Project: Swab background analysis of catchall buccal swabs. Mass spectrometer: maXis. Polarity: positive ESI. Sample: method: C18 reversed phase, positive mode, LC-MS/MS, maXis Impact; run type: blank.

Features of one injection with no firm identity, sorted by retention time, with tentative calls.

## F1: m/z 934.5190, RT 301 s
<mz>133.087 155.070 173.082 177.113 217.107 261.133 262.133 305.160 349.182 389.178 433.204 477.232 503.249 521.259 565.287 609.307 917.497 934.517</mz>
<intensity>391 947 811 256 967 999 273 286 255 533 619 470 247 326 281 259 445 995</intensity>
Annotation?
Precursor loses NH3 to 917.497.

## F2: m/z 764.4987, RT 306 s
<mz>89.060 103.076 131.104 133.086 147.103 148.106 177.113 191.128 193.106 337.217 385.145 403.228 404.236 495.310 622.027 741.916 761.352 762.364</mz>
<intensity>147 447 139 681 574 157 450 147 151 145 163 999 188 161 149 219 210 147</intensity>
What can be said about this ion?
Fragments with one fitting formula: 89.060 C4H9O2+.

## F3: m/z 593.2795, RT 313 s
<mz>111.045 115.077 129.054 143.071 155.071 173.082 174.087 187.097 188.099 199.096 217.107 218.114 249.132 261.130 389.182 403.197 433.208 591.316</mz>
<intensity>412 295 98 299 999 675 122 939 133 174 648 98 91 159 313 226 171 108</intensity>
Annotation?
Formula candidates: C27H45O14+ (score 0.51, explains 90%). If right, neutral C27H44O14, [M+H]+. Under C27H45O14+: assigned ions: 433.208 C20H33O10+, 403.197 C19H31O9+, 389.182 C18H29O9+, 261.130 C19H17O+, 249.132 C11H21O6+, 217.107 C10H17O5+, 199.096 C10H15O4+, 187.097 C9H15O4+, 173.082 C8H13O4+, 155.071 C8H11O3+, 143.071 C7H11O3+, 129.054 C6H9O3+, 115.077 C6H11O2+, 111.045 C6H7O2+.
